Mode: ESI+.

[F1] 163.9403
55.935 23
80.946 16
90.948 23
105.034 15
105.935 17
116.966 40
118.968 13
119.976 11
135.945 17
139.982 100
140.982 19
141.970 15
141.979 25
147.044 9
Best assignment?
Reads as inorganic or metal-containing ion. (p = 0.80). RT 1.7 min.

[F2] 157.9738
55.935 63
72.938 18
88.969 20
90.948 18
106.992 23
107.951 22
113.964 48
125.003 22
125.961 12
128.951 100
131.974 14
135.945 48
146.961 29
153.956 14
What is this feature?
Reads as inorganic or metal-containing ion. (p = 0.80). RT 1.9 min.

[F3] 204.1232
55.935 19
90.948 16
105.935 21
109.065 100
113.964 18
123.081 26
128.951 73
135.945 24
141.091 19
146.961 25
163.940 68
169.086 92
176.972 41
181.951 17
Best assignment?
Likely formula C9H14O4 ([M+NH4]+, ion C9H18NO4+). Much of the strong signal is not assigned to this ion. RT 2.3 min.

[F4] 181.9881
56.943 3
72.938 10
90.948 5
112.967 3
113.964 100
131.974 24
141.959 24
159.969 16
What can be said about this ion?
Reads as inorganic or metal-containing ion. (p = 0.80). RT 2.6 min.

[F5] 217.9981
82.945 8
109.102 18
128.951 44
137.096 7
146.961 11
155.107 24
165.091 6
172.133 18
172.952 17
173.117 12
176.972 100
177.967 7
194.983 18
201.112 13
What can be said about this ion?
Reads as inorganic or metal-containing ion. (p = 0.80). RT 2.9 min.

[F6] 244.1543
81.071 18 C6H9+ loss of C6H13NO4
95.086 14 C7H11+ loss of C5H11NO4
109.065 90 C7H9O+ loss of C5H13NO3
121.101 14 C9H13+ loss of C3H9NO4
123.081 36 C8H11O+ loss of C4H11NO3
135.081 22 C9H11O+ loss of C3H11NO3
167.107 14 C10H15O2+ loss of C2H7NO2
169.086 100 C9H13O3+ loss of C3H9NO
176.972 30
183.138 19 C11H19O2+ loss of CH3NO2
193.122 32
204.967 17
211.133 14
221.931 18
What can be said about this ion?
Likely formula C12H18O4 ([M+NH4]+, ion C12H22NO4+). (p = 0.79). RT 3.0 min.

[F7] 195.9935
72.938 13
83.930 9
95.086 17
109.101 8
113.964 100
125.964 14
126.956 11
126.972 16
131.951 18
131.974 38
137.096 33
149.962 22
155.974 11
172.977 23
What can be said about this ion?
Reads as inorganic or metal-containing ion. (p = 0.80). RT 3.1 min.

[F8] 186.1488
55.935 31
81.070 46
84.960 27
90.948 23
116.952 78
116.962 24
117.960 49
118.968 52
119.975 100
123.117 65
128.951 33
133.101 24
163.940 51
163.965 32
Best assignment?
The ion is C10H20NO2+. Much of the strong signal is not assigned to this ion. RT 4.7 min.

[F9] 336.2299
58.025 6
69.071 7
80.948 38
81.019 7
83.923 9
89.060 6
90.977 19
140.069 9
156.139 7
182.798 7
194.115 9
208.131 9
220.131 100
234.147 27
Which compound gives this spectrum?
No confident formula. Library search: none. RT 5.3 min.

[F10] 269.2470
57.071 24 C4H9+
69.071 77 C5H9+
81.070 33 C6H9+ loss of C11H24O2
83.086 44 C6H11+ loss of C11H22O2
95.086 38 C7H11+ loss of C10H22O2
97.102 24 C7H13+ loss of C10H20O2
107.086 29 C8H11+ loss of C9H22O2
109.102 100 C8H13+ loss of C9H20O2
111.117 28 C8H15+ loss of C9H18O2
123.117 84 C9H15+ loss of C8H18O2
137.132 51 C10H17+ loss of C7H16O2
149.133 33
177.164 19
269.248 17 C17H33O2+ precursor
Best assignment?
Likely formula C17H32O2 ([M+H]+, ion C17H33O2+). (p = 0.85). RT 5.7 min.
Structure candidates for C17H32O2 [M+H]+, most likely first: CC(O)CC1C(C)(O)CCC2C(C)(C)CCCC21C: 16% | none of these: 84%

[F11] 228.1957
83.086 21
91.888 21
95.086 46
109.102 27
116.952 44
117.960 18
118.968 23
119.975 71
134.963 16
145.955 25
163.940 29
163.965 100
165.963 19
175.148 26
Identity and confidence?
Ion formula probably C13H26NO2+. This spectrum alone may not be enough to confirm it. RT 5.8 min.

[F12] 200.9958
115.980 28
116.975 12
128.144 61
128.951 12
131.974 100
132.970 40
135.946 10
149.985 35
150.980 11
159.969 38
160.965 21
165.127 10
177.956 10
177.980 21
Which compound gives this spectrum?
Reads as inorganic or metal-containing ion. (p = 0.80). RT 6.1 min.

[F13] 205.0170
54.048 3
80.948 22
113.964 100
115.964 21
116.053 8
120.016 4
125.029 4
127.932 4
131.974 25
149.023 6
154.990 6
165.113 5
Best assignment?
Reads as inorganic or metal-containing ion. (p = 0.80). RT 6.1 min.

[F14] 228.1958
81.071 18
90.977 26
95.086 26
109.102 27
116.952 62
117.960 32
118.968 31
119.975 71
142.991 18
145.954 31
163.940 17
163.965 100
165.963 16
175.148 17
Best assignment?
Ion formula probably C13H26NO2+. Much of the strong signal is not assigned to this ion. RT 6.2 min.

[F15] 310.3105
57.071 6 C4H9+
60.045 9 C2H6NO+
69.071 5 C5H9+
71.086 6 C5H11+
83.086 5 C6H11+
90.977 16
97.102 10 C7H13+
107.967 9
111.117 6 C8H15+ loss of C12H25NO
158.964 5
268.300 7
270.279 100 C17H36NO+ loss of C3H4
271.282 15
310.310 19 C20H40NO+ precursor
Best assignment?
Ion formula probably C20H40NO+. (p = 0.70). RT 6.7 min.

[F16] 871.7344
55.055 3
82.066 2
95.086 4 C7H11+
121.101 2
145.015 2
252.268 13 C17H34N+
253.272 4
264.268 100 C18H34N+
265.271 17
282.279 6 C18H36NO+
402.765 2
640.065 2
646.616 2
824.984 2
What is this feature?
Ion formula probably C50H99N2O9+. (p = 0.67). RT 7.5 min.

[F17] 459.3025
59.985 5
73.029 7
87.893 5
119.086 100 C9H11+
120.089 8
129.055 6
135.080 30
226.108 7
235.051 12 C12H12O3P+
291.114 15 C16H20O3P+ loss of C12H24
307.792 6
347.177 29 C20H28O3P+ loss of C8H16
Identity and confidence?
Likely formula C28H43O3P ([M+H]+, ion C28H44O3P+). Class: Benzene and substituted derivatives. (p = 0.80). RT 7.6 min.
Structure candidates for C28H43O3P [M+H]+, most likely first: bis(2,4-ditert-butylphenyl) hydrogen phosphite, CC(C)(C)c1ccc(OP(O)Oc2ccc(C(C)(C)C)cc2C(C)(C)C)c(C(C)(C)C)c1: 28% | CC(C)(C)c1cc(-c2cc(C(C)(C)C)cc(C(C)(C)C)c2OPO)c(O)c(C(C)(C)C)c1: 5% | bis(2,6-ditert-butylphenyl) hydrogen phosphite, CC(C)(C)c1cccc(C(C)(C)C)c1OP(O)Oc1c(C(C)(C)C)cccc1C(C)(C)C: 5% | bis(3,5-ditert-butylphenyl) hydrogen phosphite, CC(C)(C)c1cc(OP(O)Oc2cc(C(C)(C)C)cc(C(C)(C)C)c2)cc(C(C)(C)C)c1: 4% | bis(3,4-ditert-butylphenyl) hydrogen phosphite, CC(C)(C)c1ccc(OP(O)Oc2ccc(C(C)(C)C)c(C(C)(C)C)c2)cc1C(C)(C)C: 4% | none of these: 54%

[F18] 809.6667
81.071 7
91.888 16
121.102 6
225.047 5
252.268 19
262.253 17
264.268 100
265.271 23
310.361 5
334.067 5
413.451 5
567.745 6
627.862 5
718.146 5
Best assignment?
No confident formula. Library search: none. RT 7.7 min.

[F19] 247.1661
95.061 11 C5H7N2+ loss of C7H12N4
120.056 9 C6H6N3+ loss of C6H13N3
124.087 22 C6H10N3+ loss of C6H9N3
137.082 57 C6H9N4+ loss of C6H10N2
161.082 100 C8H9N4+ loss of C4H10N2
162.085 9
165.077 8
179.093 74
180.096 8
202.108 10 C10H12N5+ loss of C2H7N
205.120 14 C9H13N6+ loss of C3H6
207.088 14
220.119 20
247.167 13 C12H19N6+ precursor
What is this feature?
Ion formula probably C12H19N6+. This ion alone may not settle the call. (p = 0.54). RT 7.8 min.

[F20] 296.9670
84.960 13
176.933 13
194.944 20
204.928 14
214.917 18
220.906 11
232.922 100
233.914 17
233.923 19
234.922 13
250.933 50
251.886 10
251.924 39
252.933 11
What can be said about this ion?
Reads as inorganic or metal-containing ion. (p = 0.80). RT 8.4 min.

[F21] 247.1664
91.887 3
124.087 100 C6H10N3+ loss of C6H9N3
125.090 7
148.087 5 C8H10N3+ loss of C4H9N3
165.113 3
177.967 3
183.923 2
192.911 2
206.140 2
206.916 10
224.927 74
225.915 2
225.929 2
247.166 3 C12H19N6+ precursor
What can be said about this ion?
Ion formula probably C12H19N6+. This spectrum alone may not be enough to confirm it. (p = 0.77). RT 8.6 min.

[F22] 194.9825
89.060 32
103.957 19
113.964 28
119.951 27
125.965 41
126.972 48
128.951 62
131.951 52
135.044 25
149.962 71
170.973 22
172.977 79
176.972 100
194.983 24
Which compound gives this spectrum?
Reads as inorganic or metal-containing ion. (p = 0.80). RT 9.2 min.

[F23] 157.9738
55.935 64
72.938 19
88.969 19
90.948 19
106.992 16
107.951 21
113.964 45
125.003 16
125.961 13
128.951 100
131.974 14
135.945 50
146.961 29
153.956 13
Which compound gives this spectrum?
Reads as inorganic or metal-containing ion. (p = 0.80). RT 9.9 min.

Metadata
MS platform: Q Exactive
Study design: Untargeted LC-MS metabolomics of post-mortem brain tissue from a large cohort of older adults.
Sample: run type: blank
Study: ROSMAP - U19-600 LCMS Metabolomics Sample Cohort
